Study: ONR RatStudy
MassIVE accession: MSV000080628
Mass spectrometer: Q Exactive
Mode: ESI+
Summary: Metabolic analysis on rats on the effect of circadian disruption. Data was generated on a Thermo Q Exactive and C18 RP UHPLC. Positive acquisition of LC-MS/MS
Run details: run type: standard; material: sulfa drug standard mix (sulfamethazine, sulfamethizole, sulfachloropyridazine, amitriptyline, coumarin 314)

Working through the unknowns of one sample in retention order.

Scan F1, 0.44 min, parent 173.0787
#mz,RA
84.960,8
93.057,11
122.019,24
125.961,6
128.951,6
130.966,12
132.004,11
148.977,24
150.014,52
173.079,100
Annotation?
Tentative composition C6H14NaO4+. The call may need more than this one scan.

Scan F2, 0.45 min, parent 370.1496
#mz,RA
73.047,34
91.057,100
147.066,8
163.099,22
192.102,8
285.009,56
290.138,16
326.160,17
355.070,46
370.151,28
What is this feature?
Likely siloxane background ion.

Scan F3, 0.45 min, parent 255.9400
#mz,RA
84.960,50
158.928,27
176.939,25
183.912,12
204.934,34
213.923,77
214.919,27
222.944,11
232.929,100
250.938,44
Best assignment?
Likely inorganic or metal-containing ion.

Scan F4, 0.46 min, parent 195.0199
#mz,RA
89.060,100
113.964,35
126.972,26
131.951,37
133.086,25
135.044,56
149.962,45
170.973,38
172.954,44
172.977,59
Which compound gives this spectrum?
Likely inorganic or metal-containing ion.

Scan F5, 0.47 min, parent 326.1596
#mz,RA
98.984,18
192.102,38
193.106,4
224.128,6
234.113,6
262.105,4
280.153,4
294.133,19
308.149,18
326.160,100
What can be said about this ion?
Ion C16H24NO6+, likely [M+H]+ of C16H23NO6; structure open.
Ranked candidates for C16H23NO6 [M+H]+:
  CCCC(=NCC(=O)O)C1=C(O)C(C(=O)OC)C(C)(C)CC1=O: 0.17
  CCOC(=O)CC1(C(=O)OC)C(C(=O)OC)=C(C)N2CCCC21: 0.12
  COC(=O)C1=C(C)NC(C)=C(C(=O)OC)C1CCCCC(=O)O: 0.03
  not listed: 0.68
Assigned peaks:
  192.102 C11H14NO2+
  224.128 C12H18NO3+
  234.113 C13H16NO3+ (loss of C3H8O3)
  280.153 C15H22NO4+ (loss of CH2O2)
  294.133 C15H20NO5+ (loss of CH4O)
  308.149 C16H22NO5+ (loss of H2O)
  326.160 C16H24NO6+ (precursor)

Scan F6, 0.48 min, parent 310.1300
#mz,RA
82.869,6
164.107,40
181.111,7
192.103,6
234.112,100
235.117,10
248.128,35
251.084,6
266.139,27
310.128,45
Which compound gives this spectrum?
Tentative composition C15H20NO6+. A better scan would help confirm this.
Assigned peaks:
  164.107 C10H14NO+
  192.103 C11H14NO2+
  234.112 C13H16NO3+ (loss of C2H4O3)
  248.128 C14H18NO3+ (loss of CH2O3)
  266.139 C14H20NO4+ (loss of CO2)
  310.128 C15H20NO6+ (precursor)

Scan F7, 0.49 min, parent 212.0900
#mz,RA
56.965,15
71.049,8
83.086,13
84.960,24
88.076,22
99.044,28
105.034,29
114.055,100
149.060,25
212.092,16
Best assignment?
Ion C10H14NO4+, likely [M+H]+ of C10H13NO4; structure open.
Assigned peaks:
  71.049 C4H7O+
  83.086 C6H11+
  88.076 C4H10NO+
  99.044 C5H7O2+
  105.034 C7H5O+
  114.055 C5H8NO2+ (loss of C5H6O2)
  149.060 C9H9O2+ (loss of CH5NO2)
  212.092 C10H14NO4+ (precursor)

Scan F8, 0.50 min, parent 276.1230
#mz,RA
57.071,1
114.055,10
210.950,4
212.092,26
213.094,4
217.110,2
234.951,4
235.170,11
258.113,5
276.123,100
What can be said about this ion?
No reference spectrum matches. No confident formula. Neutral losses: H2O to 258.113. Low-mass fragments fit 57.071 C4H9+.

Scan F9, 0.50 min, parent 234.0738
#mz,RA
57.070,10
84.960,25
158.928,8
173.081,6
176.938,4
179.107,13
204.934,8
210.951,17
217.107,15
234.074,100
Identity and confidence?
The ion is C10H13NNaO4+. This ion alone may not settle the call.

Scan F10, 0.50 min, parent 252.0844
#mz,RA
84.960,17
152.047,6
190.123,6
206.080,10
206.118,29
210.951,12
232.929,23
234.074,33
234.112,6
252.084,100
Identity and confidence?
Tentative composition C10H15NNaO5+. This ion alone may not settle the call.

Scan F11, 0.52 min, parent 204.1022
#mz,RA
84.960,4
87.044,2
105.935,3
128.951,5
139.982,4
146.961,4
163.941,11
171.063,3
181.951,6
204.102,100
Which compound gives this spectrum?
Likely inorganic or metal-containing ion. A better scan would help confirm this.

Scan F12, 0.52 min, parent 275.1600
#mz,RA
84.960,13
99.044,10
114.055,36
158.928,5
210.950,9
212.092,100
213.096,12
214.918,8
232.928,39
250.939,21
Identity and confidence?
Tentative composition C12H23N2O5+.
Assigned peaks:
  99.044 C5H7O2+
  114.055 C5H8NO2+
  212.092 C10H14NO4+ (loss of C2H9NO)

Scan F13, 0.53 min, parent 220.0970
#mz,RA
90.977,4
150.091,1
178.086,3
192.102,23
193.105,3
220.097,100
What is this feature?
Tentative composition C12H14NO3+.
Assigned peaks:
  178.086 C10H12NO2+ (loss of C2H2O)
  192.102 C11H14NO2+ (loss of CO)
  220.097 C12H14NO3+ (precursor)

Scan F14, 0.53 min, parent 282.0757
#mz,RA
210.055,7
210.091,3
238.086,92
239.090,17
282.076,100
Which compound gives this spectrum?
Ion C16H12NO4+, likely [M+H]+ of C16H11NO4; structure open.
Assigned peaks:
  210.055 C13H8NO2+ (loss of C3H4O2)
  238.086 C15H12NO2+ (loss of CO2)
  282.076 C16H12NO4+ (precursor)

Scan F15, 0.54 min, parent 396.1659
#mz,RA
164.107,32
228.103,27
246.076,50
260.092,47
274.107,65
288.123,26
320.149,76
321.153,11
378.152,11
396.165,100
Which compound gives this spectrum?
Tentative composition C19H26NO8+.
Assigned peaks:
  164.107 C10H14NO+
  228.103 C14H14NO2+
  246.076 C13H12NO4+
  260.092 C14H14NO4+
  274.107 C15H16NO4+
  288.123 C16H18NO4+
  320.149 C17H22NO5+ (loss of C2H4O3)
  378.152 C19H24NO7+ (loss of H2O)
  396.165 C19H26NO8+ (precursor)
